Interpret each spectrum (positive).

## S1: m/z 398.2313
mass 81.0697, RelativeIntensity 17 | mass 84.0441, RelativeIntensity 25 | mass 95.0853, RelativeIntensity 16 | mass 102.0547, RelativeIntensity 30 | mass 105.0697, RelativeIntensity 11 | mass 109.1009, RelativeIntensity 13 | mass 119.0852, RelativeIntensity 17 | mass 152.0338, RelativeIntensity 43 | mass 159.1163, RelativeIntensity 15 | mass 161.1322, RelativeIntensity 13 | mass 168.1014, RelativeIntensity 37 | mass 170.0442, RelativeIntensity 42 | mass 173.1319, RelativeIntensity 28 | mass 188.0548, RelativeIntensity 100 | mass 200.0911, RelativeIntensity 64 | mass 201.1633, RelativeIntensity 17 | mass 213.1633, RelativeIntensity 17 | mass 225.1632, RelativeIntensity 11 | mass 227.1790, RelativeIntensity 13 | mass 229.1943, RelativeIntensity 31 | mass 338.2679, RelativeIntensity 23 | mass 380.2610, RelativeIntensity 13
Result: Tentative composition C24H32NO4+. (p = 0.70). Retention 404 s.
Peak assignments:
m/z 81.0697 C6H9+
m/z 84.0441 C4H6NO+
m/z 95.0853 C7H11+
m/z 102.0547 C4H8NO2+
m/z 105.0697 C8H9+
m/z 109.1009 C8H13+
m/z 119.0852 C9H11+
m/z 152.0338 C7H6NO3+
m/z 159.1163 C12H15+
m/z 161.1322 C12H17+
m/z 168.1014 C9H14NO2+
m/z 170.0442 C7H8NO4+
m/z 173.1319 C13H17+
m/z 200.0911 C9H14NO4+
m/z 201.1633 C15H21+
m/z 213.1633 C16H21+
m/z 225.1632 C17H21+
m/z 227.1790 C17H23+
m/z 229.1943 C17H25+
Possible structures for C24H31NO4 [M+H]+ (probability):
CC=CC=CC1C=CC2CC(C)C=CC2C1(C)C(O)=C1C(=O)NC(C(C)O)C1=O (in silico), p=12%
Altercrasin E, CC=CC1C=C2C=CC3CC(C)CCC3C2(C)C(=O)C12C(=O)NC(C(C)O)C2=O, p=4%
none of these, p=84%

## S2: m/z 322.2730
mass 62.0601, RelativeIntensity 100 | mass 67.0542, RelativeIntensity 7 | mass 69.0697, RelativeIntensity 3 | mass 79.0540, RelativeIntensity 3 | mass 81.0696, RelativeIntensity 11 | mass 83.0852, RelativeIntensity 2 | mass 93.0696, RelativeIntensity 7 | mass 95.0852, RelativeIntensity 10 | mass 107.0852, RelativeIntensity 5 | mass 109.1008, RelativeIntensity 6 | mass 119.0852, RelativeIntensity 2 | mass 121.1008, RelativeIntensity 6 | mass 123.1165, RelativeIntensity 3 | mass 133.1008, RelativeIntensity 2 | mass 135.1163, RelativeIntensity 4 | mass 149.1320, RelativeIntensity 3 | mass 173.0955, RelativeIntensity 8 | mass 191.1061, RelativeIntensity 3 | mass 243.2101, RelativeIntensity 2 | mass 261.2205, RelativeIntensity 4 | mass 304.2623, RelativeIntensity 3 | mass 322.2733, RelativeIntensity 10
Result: Tentatively the lipid NAE 18:3 (C20H35NO2, [M+H]+). (p = 0.98). Retention 404 s.
Peak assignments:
m/z 62.0601 C2H8NO+
m/z 67.0542 C5H7+
m/z 81.0696 C6H9+
m/z 93.0696 C7H9+
m/z 95.0852 C7H11+
m/z 107.0852 C8H11+
m/z 109.1008 C8H13+
m/z 135.1163 C10H15+
m/z 173.0955 C12H13O+
m/z 322.2733 C20H36NO2+ (precursor)

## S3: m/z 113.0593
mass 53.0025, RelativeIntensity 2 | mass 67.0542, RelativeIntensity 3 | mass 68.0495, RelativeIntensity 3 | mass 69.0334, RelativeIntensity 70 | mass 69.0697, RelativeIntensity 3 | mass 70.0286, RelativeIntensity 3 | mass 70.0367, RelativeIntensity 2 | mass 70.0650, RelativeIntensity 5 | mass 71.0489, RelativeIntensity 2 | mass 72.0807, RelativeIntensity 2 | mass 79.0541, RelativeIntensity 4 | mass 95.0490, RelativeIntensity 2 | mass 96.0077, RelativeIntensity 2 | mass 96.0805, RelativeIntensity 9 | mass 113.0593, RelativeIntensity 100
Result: [M+H-H2O]+ of C6H10O3; best candidate, uncertain: (Hydroxyethyl)methacrylate, C=C(C)C(=O)OCCO. (p = 0.67). Retention 404 s.
Peak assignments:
m/z 67.0542 C5H7+ (loss of CH2O2)
m/z 69.0334 C4H5O+ (loss of C2H4O)
m/z 69.0697 C5H9+ (loss of CO2)
m/z 113.0593 C6H9O2+ (precursor)
Possible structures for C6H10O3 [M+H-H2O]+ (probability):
(Hydroxyethyl)methacrylate, C=C(C)C(=O)OCCO, p=67%
none of these, p=33%

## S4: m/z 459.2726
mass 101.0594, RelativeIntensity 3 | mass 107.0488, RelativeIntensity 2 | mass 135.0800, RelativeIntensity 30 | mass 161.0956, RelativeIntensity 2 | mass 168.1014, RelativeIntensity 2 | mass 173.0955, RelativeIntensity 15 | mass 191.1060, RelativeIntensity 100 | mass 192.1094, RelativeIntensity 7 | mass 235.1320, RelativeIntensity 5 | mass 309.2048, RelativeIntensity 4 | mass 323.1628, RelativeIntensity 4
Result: Likely CCCCOCCOCC(O)COc1ccc(C(C)(C)c2ccc(OCC3CO3)cc2)cc1 (C27H38O6, [M+H]+). Class: Benzene and substituted derivatives. (p = 0.71). Retention 405 s.
Peak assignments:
m/z 135.0800 C9H11O+
m/z 173.0955 C12H13O+
m/z 191.1060 C12H15O2+
m/z 235.1320 C14H19O3+
m/z 309.2048 C18H29O4+
Possible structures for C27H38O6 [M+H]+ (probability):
CCCCOCCOCC(O)COc1ccc(C(C)(C)c2ccc(OCC3CO3)cc2)cc1, p=71%
none of these, p=29%

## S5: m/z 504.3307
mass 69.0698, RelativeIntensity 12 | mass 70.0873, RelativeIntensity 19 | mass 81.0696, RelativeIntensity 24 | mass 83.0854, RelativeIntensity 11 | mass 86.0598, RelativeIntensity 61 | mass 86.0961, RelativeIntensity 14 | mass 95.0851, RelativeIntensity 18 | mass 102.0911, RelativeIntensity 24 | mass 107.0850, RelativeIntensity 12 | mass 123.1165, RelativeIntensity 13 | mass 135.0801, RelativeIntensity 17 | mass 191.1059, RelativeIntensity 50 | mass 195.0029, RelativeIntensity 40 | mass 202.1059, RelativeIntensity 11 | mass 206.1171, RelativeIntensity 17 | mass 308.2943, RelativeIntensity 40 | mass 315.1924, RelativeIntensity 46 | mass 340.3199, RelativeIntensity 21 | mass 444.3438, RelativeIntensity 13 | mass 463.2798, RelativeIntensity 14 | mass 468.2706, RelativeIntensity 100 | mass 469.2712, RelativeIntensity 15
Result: Tentative composition C29H46NO6+. A better scan would help confirm this. (p = 0.81). Retention 405 s.
Peak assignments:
m/z 69.0698 C5H9+
m/z 81.0696 C6H9+
m/z 83.0854 C6H11+
m/z 86.0598 C4H8NO+
m/z 86.0961 C5H12N+
m/z 95.0851 C7H11+
m/z 102.0911 C5H12NO+
m/z 107.0850 C8H11+
m/z 123.1165 C9H15+
m/z 135.0801 C9H11O+
m/z 191.1059 C12H15O2+
m/z 202.1059 C9H16NO4+
m/z 206.1171 C12H16NO2+
m/z 308.2943 C20H38NO+
m/z 340.3199 C21H42NO2+

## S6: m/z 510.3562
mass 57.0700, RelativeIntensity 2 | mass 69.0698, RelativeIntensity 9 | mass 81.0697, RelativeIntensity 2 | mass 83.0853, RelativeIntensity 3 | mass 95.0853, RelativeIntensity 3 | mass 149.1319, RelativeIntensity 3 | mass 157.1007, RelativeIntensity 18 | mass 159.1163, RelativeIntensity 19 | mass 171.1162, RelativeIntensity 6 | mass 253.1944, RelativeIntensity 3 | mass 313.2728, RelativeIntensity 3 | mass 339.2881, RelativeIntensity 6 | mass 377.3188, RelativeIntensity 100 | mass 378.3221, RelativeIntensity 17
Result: Tentative composition C32H48NO4+. (p = 0.88). Retention 405 s.
Peak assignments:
m/z 69.0698 C5H9+
m/z 157.1007 C12H13+
m/z 159.1163 C12H15+
m/z 171.1162 C13H15+
m/z 339.2881 C21H39O3+
m/z 377.3188 C28H41+

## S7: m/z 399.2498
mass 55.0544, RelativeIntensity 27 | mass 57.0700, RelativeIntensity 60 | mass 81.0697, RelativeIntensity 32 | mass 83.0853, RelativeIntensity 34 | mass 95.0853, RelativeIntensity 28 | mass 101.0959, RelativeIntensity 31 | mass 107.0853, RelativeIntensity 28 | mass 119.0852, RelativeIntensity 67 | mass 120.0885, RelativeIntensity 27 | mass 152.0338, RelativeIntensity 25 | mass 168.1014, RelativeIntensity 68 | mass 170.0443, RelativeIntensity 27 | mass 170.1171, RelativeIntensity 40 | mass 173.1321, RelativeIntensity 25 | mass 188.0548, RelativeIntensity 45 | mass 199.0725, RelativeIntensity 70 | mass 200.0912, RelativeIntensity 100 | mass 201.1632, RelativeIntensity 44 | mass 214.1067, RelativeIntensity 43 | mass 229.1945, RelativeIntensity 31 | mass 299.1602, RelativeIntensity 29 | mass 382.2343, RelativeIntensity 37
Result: Tentative composition C18H40O7P+. (p = 0.78). Retention 407 s.
Peak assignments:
m/z 55.0544 C4H7+
m/z 57.0700 C4H9+
m/z 81.0697 C6H9+
m/z 83.0853 C6H11+
m/z 95.0853 C7H11+
m/z 101.0959 C6H13O+
m/z 107.0853 C8H11+
m/z 119.0852 C9H11+
m/z 173.1321 C13H17+
m/z 199.0725 C6H16O5P+
m/z 201.1632 C15H21+
m/z 229.1945 C17H25+
m/z 299.1602 C12H28O6P+

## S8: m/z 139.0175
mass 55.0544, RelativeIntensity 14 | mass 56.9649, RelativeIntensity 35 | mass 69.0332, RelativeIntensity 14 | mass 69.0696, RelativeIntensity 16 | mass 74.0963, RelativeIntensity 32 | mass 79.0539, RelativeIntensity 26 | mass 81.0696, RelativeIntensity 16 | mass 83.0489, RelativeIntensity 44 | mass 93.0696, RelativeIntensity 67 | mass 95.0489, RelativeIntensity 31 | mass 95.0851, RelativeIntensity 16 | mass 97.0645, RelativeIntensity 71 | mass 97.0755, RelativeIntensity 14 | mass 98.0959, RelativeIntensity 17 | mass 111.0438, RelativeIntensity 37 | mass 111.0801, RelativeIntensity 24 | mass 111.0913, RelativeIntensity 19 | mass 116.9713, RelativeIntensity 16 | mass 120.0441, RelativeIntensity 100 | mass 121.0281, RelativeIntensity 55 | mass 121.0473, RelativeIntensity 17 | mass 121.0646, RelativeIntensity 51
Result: Reads as calcium adduct ion (CaC4H7N2O+). A better scan would help confirm this. (p = 0.77). Retention 408 s.

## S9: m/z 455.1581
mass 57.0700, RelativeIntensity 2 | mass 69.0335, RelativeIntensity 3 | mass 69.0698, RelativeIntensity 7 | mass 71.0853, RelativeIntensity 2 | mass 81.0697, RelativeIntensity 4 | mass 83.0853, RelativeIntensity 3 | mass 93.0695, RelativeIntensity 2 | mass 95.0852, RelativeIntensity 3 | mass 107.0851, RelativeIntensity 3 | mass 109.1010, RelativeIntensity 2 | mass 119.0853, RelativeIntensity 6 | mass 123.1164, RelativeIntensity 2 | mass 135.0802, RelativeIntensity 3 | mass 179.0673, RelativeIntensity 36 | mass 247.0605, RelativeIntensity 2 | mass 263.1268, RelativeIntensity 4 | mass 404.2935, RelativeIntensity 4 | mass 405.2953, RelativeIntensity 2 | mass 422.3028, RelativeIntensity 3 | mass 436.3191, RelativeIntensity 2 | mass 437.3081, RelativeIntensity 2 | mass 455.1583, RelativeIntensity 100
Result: Likely formula C24H29ClO5 ([M+Na]+, ion C24H29ClNaO5+). A better scan would help confirm this. (p = 0.75). Retention 408 s.
Peak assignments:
m/z 57.0700 C4H9+
m/z 69.0335 C4H5O+
m/z 69.0698 C5H9+
m/z 71.0853 C5H11+
m/z 81.0697 C6H9+
m/z 83.0853 C6H11+
m/z 93.0695 C7H9+
m/z 95.0852 C7H11+
m/z 107.0851 C8H11+
m/z 109.1010 C8H13+
m/z 119.0853 C9H11+
m/z 123.1164 C9H15+
m/z 135.0802 C9H11O+
m/z 179.0673 C8H12NaO3+
m/z 263.1268 C15H19O4+
m/z 455.1583 C24H29ClNaO5+ (precursor)

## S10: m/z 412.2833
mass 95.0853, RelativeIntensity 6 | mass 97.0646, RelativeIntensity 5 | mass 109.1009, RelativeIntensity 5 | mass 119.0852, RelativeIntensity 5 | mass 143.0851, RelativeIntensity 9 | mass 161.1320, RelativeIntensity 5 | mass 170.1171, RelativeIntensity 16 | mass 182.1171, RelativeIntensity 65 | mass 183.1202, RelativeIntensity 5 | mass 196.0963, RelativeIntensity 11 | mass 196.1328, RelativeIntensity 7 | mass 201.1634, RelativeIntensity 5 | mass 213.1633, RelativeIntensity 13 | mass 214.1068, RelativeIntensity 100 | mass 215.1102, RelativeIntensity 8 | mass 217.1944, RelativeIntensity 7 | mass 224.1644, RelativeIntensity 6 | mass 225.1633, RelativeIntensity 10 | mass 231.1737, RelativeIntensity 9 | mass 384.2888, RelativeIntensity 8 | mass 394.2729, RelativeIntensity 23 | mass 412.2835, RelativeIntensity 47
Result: Composition C26H38NO3+; not identified further. Class: Prenol lipids. (p = 0.99). Retention 410 s.
Peak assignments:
m/z 95.0853 C7H11+
m/z 97.0646 C6H9O+
m/z 109.1009 C8H13+
m/z 119.0852 C9H11+
m/z 143.0851 C11H11+
m/z 161.1320 C12H17+
m/z 170.1171 C9H16NO2+
m/z 182.1171 C10H16NO2+
m/z 196.0963 C10H14NO3+
m/z 196.1328 C11H18NO2+
m/z 201.1634 C15H21+
m/z 213.1633 C16H21+
m/z 217.1944 C16H25+
m/z 224.1644 C13H22NO2+
m/z 225.1633 C17H21+
m/z 231.1737 C16H23O+
m/z 384.2888 C25H38NO2+ (loss of CO)
m/z 394.2729 C26H36NO2+ (loss of H2O)
m/z 412.2835 C26H38NO3+ (precursor)

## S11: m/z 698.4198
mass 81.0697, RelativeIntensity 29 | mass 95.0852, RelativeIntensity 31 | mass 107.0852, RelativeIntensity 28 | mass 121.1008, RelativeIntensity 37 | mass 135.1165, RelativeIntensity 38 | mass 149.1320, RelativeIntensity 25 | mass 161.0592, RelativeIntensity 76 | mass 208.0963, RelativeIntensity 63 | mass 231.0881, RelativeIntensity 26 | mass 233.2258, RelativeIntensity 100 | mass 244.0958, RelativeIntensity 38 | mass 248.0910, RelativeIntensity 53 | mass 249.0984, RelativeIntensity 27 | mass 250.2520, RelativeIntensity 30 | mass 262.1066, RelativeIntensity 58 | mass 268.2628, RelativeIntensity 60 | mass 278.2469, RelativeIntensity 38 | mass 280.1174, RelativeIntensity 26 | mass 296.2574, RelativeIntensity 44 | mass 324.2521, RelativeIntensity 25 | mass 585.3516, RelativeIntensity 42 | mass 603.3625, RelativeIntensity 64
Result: Formula candidates: C33H65NO12P+ 0.14. Small ions: 149.1320 C11H17+, 135.1165 C10H15+, 107.0852 C8H11+, 95.0852 C7H11+, 81.0697 C6H9+. Retention 411 s.

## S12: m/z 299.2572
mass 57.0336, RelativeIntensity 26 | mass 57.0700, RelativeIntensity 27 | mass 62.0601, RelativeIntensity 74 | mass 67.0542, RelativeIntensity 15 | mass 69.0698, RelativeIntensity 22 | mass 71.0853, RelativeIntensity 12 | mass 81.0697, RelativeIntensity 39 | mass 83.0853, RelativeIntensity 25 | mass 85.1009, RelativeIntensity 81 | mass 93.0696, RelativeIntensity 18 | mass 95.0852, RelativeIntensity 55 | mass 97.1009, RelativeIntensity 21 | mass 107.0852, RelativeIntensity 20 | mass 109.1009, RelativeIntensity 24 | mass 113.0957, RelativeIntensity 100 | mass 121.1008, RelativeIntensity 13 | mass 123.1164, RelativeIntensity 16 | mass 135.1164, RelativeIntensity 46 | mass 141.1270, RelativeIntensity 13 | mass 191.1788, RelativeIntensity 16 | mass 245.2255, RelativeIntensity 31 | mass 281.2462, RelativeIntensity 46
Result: Likely formula C18H34O3 ([M+H]+, ion C18H35O3+). (p = 0.77). Retention 413 s.
Peak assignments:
m/z 57.0336 C3H5O+
m/z 57.0700 C4H9+
m/z 67.0542 C5H7+
m/z 69.0698 C5H9+
m/z 71.0853 C5H11+
m/z 81.0697 C6H9+
m/z 83.0853 C6H11+
m/z 85.1009 C6H13+
m/z 93.0696 C7H9+
m/z 95.0852 C7H11+
m/z 97.1009 C7H13+
m/z 107.0852 C8H11+
m/z 109.1009 C8H13+
m/z 113.0957 C7H13O+
m/z 123.1164 C9H15+
m/z 135.1164 C10H15+
m/z 141.1270 C9H17O+
m/z 245.2255 C18H29+ (loss of 3 H2O)
m/z 281.2462 C18H33O2+ (loss of H2O)

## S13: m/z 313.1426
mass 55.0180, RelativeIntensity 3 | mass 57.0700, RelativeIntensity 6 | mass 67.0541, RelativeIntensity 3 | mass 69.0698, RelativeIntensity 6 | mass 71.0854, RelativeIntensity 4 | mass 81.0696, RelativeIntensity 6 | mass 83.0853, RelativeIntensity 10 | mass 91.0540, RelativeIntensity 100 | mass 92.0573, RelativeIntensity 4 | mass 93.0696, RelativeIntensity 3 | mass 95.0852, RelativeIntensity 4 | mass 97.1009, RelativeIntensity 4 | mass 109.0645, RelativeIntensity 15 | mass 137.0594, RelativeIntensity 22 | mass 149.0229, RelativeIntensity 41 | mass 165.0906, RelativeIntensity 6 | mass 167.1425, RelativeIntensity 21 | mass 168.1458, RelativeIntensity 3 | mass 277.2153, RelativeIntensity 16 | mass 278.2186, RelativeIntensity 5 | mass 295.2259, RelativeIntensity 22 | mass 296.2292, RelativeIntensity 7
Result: Tentatively Benzyl butyl phthalate, CCCCOC(=O)c1ccccc1C(=O)OCc1ccccc1 or a related isomer (C19H20O4, [M+H]+). (p = 0.63). Retention 414 s.
Peak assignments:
m/z 57.0700 C4H9+
m/z 69.0698 C5H9+
m/z 81.0696 C6H9+
m/z 83.0853 C6H11+
m/z 91.0540 C7H7+
m/z 95.0852 C7H11+
m/z 97.1009 C7H13+
m/z 109.0645 C7H9O+
m/z 137.0594 C8H9O2+
m/z 149.0229 C8H5O3+
m/z 165.0906 C10H13O2+
Possible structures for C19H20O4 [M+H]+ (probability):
Benzyl butyl phthalate, CCCCOC(=O)c1ccccc1C(=O)OCc1ccccc1, p=14%
none of these, p=86%

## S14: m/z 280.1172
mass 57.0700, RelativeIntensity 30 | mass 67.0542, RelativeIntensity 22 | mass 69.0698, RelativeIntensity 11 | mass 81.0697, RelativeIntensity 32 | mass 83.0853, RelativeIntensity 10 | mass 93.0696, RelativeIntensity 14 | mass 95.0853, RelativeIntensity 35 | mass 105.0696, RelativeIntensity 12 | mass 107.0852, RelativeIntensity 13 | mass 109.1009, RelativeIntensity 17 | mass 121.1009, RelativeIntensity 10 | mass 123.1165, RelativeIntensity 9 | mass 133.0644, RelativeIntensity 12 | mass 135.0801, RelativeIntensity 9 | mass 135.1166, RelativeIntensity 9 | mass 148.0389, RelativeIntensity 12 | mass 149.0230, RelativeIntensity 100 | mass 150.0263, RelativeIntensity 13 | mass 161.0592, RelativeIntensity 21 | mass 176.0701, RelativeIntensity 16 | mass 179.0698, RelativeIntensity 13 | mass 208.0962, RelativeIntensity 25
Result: Tentative composition C14H18NO5+. (p = 0.64). Retention 414 s.
Peak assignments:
m/z 57.0700 C4H9+
m/z 67.0542 C5H7+
m/z 69.0698 C5H9+
m/z 81.0697 C6H9+
m/z 83.0853 C6H11+
m/z 93.0696 C7H9+
m/z 95.0853 C7H11+
m/z 105.0696 C8H9+
m/z 107.0852 C8H11+
m/z 109.1009 C8H13+
m/z 123.1165 C9H15+
m/z 133.0644 C9H9O+
m/z 135.0801 C9H11O+
m/z 135.1166 C10H15+
m/z 148.0389 C8H6NO2+
m/z 149.0230 C8H5O3+
m/z 161.0592 C10H9O2+
m/z 176.0701 C10H10NO2+
m/z 179.0698 C10H11O3+
m/z 208.0962 C11H14NO3+ (loss of C3H4O2)
Possible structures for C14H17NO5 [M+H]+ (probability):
C=C1C(O)C2(C(=O)N1OC)C(=CCC)C=CC(=O)C2O, p=21%
none of these, p=79%

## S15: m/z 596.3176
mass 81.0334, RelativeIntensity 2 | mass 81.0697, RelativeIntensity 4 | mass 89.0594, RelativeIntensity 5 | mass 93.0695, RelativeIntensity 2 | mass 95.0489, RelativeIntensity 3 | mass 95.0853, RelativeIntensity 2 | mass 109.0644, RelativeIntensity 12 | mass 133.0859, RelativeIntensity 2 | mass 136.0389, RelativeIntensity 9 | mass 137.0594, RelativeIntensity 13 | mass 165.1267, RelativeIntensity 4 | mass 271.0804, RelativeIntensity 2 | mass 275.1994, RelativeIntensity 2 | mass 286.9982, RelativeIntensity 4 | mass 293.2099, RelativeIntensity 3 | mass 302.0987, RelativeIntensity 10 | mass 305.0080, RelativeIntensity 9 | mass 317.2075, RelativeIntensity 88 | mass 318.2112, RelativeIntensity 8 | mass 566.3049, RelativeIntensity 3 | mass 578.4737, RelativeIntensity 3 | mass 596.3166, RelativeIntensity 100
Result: Small ions: 137.0594 C8H9O2+, 109.0644 C7H9O+, 89.0594 C4H9O2+. Retention 416 s.

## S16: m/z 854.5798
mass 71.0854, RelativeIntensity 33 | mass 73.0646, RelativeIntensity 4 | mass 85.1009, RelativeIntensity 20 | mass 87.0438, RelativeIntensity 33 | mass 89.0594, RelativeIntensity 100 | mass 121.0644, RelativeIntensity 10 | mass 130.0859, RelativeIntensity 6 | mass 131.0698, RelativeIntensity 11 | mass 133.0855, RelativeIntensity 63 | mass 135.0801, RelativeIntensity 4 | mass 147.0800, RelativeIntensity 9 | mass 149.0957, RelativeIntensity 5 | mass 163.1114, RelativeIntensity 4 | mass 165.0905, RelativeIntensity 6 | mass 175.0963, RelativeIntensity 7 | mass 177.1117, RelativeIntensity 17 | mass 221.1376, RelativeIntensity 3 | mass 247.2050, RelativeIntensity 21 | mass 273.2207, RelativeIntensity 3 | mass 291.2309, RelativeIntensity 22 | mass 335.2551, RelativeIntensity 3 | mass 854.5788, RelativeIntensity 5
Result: Tentatively CCCCCCCCCc1ccc(OCCOCCOCCOCCOCCOCCOCCOCCOCCOCCOCCOCCOCCOCCO)cc1 or a related isomer (C43H80O15, [M+NH4]+). Class: Phenol ethers. (p = 0.52). Retention 420 s.
Peak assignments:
m/z 71.0854 C5H11+
m/z 85.1009 C6H13+
m/z 87.0438 C4H7O2+
m/z 89.0594 C4H9O2+
m/z 121.0644 C8H9O+
m/z 131.0698 C6H11O3+
m/z 133.0855 C6H13O3+
m/z 147.0800 C10H11O+
m/z 149.0957 C10H13O+
m/z 165.0905 C10H13O2+
m/z 175.0963 C8H15O4+
m/z 177.1117 C8H17O4+
m/z 247.2050 C17H27O+
m/z 291.2309 C19H31O2+
m/z 854.5788 C43H84NO15+ (precursor)
Possible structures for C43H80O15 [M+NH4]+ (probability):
CCCCCCCCCc1ccc(OCCOCCOCCOCCOCCOCCOCCOCCOCCOCCOCCOCCOCCOCCO)cc1, p=33%
CCC(C)CCC(CC)c1ccc(OCCOCCOCCOCCOCCOCCOCCOCCOCCOCCOCCOCCOCCOCCO)cc1, p=6%
CCCCCCC(C)(C)c1ccc(OCCOCCOCCOCCOCCOCCOCCOCCOCCOCCOCCOCCOCCOCCO)cc1, p=4%
none of these, p=57%

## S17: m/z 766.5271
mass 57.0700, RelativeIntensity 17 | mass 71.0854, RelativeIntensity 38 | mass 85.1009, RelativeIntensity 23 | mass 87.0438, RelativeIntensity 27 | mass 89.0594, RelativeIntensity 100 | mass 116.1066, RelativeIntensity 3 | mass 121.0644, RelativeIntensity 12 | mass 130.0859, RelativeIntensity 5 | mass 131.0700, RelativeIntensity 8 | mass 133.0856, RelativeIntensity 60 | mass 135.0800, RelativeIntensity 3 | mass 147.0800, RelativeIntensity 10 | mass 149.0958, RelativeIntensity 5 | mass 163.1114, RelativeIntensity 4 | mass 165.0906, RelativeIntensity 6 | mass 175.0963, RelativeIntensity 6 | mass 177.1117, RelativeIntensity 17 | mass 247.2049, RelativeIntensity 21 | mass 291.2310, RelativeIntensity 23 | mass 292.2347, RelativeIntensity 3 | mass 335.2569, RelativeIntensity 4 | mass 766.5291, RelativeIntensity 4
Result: Tentatively CCCCCCCCCc1ccc(OCCOCCOCCOCCOCCOCCOCCOCCOCCOCCOCCOCCO)cc1 or a related isomer (C39H72O13, [M+NH4]+). (p = 0.52). Retention 421 s.
Peak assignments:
m/z 57.0700 C4H9+
m/z 71.0854 C5H11+
m/z 85.1009 C6H13+
m/z 87.0438 C4H7O2+
m/z 89.0594 C4H9O2+
m/z 121.0644 C8H9O+
m/z 131.0700 C6H11O3+
m/z 133.0856 C6H13O3+
m/z 147.0800 C10H11O+
m/z 149.0958 C10H13O+
m/z 165.0906 C10H13O2+
m/z 175.0963 C8H15O4+
m/z 177.1117 C8H17O4+
m/z 247.2049 C17H27O+
m/z 291.2310 C19H31O2+
m/z 766.5291 C39H76NO13+ (precursor)
Possible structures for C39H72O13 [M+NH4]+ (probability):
CCCCCCCCCc1ccc(OCCOCCOCCOCCOCCOCCOCCOCCOCCOCCOCCOCCO)cc1, p=33%
CCCCCCC(C)(C)c1ccc(OCCOCCOCCOCCOCCOCCOCCOCCOCCOCCOCCOCCO)cc1, p=4%
none of these, p=63%

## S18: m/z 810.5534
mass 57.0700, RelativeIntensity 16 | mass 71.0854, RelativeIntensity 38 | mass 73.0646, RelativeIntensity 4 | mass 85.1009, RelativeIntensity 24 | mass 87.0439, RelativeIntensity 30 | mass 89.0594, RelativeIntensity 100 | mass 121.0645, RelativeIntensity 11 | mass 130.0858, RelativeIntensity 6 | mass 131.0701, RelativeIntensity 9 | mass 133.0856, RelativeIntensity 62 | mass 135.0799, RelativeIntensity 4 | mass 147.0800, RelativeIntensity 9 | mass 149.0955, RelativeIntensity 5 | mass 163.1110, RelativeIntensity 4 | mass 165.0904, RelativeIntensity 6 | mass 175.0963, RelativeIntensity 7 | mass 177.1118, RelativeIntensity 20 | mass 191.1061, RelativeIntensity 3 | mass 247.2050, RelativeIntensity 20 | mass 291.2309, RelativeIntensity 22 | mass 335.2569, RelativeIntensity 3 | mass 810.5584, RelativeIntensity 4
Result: Tentatively CCCCCCCCCc1ccc(OCCOCCOCCOCCOCCOCCOCCOCCOCCOCCOCCOCCOCCO)cc1 or a related isomer (C41H76O14, [M+NH4]+). (p = 0.52). Retention 421 s.
Peak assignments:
m/z 57.0700 C4H9+
m/z 71.0854 C5H11+
m/z 85.1009 C6H13+
m/z 87.0439 C4H7O2+
m/z 89.0594 C4H9O2+
m/z 121.0645 C8H9O+
m/z 131.0701 C6H11O3+
m/z 133.0856 C6H13O3+
m/z 147.0800 C10H11O+
m/z 149.0955 C10H13O+
m/z 165.0904 C10H13O2+
m/z 175.0963 C8H15O4+
m/z 177.1118 C8H17O4+
m/z 247.2050 C17H27O+
m/z 291.2309 C19H31O2+
m/z 810.5584 C41H80NO14+ (precursor)
Possible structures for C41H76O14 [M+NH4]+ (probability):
CCCCCCCCCc1ccc(OCCOCCOCCOCCOCCOCCOCCOCCOCCOCCOCCOCCOCCO)cc1, p=23%
CCCCCCC(C)(C)c1ccc(OCCOCCOCCOCCOCCOCCOCCOCCOCCOCCOCCOCCOCCO)cc1, p=5%
CCC(C)CCC(CC)c1ccc(OCCOCCOCCOCCOCCOCCOCCOCCOCCOCCOCCOCCOCCO)cc1, p=5%
CCCCCC(C)(CC)c1ccc(OCCOCCOCCOCCOCCOCCOCCOCCOCCOCCOCCOCCOCCO)cc1, p=3%
none of these, p=64%

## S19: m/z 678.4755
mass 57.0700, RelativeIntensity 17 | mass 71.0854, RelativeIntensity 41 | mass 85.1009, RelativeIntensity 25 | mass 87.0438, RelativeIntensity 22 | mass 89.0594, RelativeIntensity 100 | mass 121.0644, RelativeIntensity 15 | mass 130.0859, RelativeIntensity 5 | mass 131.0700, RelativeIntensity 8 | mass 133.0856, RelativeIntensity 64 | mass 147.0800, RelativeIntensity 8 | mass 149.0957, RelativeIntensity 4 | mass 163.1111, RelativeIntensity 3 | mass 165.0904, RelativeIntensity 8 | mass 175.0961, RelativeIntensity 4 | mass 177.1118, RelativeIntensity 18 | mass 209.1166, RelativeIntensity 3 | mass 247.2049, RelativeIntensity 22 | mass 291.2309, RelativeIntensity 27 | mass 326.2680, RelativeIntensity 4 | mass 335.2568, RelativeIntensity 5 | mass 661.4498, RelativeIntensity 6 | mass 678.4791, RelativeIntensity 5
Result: Tentatively CCCCCCCCCc1ccc(OCCOCCOCCOCCOCCOCCOCCOCCOCCOCCO)cc1 or a related isomer (C35H64O11, [M+NH4]+). (p = 0.52). Retention 422 s.
Peak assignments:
m/z 57.0700 C4H9+
m/z 71.0854 C5H11+
m/z 85.1009 C6H13+
m/z 87.0438 C4H7O2+
m/z 89.0594 C4H9O2+
m/z 121.0644 C8H9O+
m/z 131.0700 C6H11O3+
m/z 133.0856 C6H13O3+
m/z 147.0800 C10H11O+
m/z 149.0957 C10H13O+
m/z 165.0904 C10H13O2+
m/z 177.1118 C8H17O4+
m/z 247.2049 C17H27O+
m/z 291.2309 C19H31O2+
m/z 335.2568 C21H35O3+
m/z 661.4498 C35H65O11+ (loss of NH3)
m/z 678.4791 C35H68NO11+ (precursor)
Possible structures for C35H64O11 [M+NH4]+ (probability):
CCCCCCCCCc1ccc(OCCOCCOCCOCCOCCOCCOCCOCCOCCOCCO)cc1, p=18%
CCCCCCC(C)(C)c1ccc(OCCOCCOCCOCCOCCOCCOCCOCCOCCOCCO)cc1, p=14%
CC(C)CC(C)CC(C)c1ccc(OCCOCCOCCOCCOCCOCCOCCOCCOCCOCCO)cc1, p=6%
none of these, p=62%

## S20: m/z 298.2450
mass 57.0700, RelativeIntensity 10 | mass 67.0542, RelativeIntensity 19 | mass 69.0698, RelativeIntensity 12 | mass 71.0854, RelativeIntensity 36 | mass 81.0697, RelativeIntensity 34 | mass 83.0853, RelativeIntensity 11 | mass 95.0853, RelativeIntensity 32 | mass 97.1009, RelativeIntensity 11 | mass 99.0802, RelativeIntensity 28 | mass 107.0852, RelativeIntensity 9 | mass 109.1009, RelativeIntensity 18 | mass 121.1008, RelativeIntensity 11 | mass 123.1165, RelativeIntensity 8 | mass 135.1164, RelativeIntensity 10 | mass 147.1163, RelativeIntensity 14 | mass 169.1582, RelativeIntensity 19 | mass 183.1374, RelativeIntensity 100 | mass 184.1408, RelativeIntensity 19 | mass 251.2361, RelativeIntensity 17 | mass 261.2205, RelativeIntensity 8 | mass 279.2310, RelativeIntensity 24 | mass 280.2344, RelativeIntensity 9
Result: Composition C18H33O3+; not identified further. What was isolated is the M+1 isotope of that ion. (p = 0.97). Retention 423 s.

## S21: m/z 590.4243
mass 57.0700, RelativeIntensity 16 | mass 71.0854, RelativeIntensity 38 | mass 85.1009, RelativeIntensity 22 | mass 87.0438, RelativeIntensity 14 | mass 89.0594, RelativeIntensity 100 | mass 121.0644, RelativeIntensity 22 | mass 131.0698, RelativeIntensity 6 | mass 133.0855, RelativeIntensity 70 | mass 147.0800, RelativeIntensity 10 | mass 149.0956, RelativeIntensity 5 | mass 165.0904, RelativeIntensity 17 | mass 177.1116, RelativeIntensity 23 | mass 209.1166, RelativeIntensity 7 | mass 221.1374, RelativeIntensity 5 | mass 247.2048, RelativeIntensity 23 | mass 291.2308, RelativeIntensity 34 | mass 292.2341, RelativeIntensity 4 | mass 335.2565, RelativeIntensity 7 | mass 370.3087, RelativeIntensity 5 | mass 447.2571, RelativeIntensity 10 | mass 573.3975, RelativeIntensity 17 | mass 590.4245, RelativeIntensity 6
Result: Tentatively CCCCCCCCCc1ccc(OCCOCCOCCOCCOCCOCCOCCOCCO)cc1 or a related isomer (C31H56O9, [M+NH4]+). Class: Phenol ethers. (p = 0.52). Retention 425 s.
Peak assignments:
m/z 57.0700 C4H9+
m/z 71.0854 C5H11+
m/z 85.1009 C6H13+
m/z 87.0438 C4H7O2+
m/z 121.0644 C8H9O+
m/z 131.0698 C6H11O3+
m/z 147.0800 C10H11O+
m/z 149.0956 C10H13O+
m/z 165.0904 C10H13O2+
m/z 209.1166 C12H17O3+
m/z 247.2048 C17H27O+
m/z 291.2308 C19H31O2+
m/z 447.2571 C22H39O9+
m/z 573.3975 C31H57O9+ (loss of NH3)
m/z 590.4245 C31H60NO9+ (precursor)
Possible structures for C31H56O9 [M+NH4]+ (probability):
CCCCCCCCCc1ccc(OCCOCCOCCOCCOCCOCCOCCOCCO)cc1, p=30%
CCCCCCC(C)(C)c1ccc(OCCOCCOCCOCCOCCOCCOCCOCCO)cc1, p=20%
none of these, p=50%

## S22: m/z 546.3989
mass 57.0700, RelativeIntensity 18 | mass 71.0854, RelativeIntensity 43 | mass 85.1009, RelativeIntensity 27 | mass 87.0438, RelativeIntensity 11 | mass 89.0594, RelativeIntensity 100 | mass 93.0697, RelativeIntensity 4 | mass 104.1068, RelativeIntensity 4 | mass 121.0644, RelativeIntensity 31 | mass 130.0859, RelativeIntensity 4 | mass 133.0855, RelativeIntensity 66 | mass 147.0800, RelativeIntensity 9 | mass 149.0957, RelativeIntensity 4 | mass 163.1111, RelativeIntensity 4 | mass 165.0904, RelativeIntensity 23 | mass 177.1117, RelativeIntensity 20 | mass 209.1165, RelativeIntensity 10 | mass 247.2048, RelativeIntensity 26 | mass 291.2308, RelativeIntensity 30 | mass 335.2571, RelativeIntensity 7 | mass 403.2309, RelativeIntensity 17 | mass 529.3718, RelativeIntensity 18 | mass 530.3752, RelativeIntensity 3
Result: Tentatively CCCCCCCCCc1ccc(OCCOCCOCCOCCOCCOCCOCCO)cc1 or a related isomer (C29H52O8, [M+NH4]+). Class: Benzene and substituted derivatives. (p = 0.52). Retention 426 s.
Peak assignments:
m/z 57.0700 C4H9+
m/z 71.0854 C5H11+
m/z 85.1009 C6H13+
m/z 87.0438 C4H7O2+
m/z 121.0644 C8H9O+
m/z 147.0800 C10H11O+
m/z 165.0904 C10H13O2+
m/z 209.1165 C12H17O3+
m/z 247.2048 C17H27O+
m/z 291.2308 C19H31O2+
m/z 403.2309 C20H35O8+
m/z 529.3718 C29H53O8+ (loss of NH3)
Possible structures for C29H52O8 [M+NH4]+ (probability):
CCCCCCCCCc1ccc(OCCOCCOCCOCCOCCOCCOCCO)cc1, p=22%
CCCCCCC(C)(C)c1ccc(OCCOCCOCCOCCOCCOCCOCCO)cc1, p=18%
none of these, p=60%

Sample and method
Species: Alternaria
Acquired on: Q Exactive
Run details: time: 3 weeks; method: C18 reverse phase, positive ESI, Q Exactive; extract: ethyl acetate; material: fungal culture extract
Study: Chemical and Genetic Fungal Diversity
Accession: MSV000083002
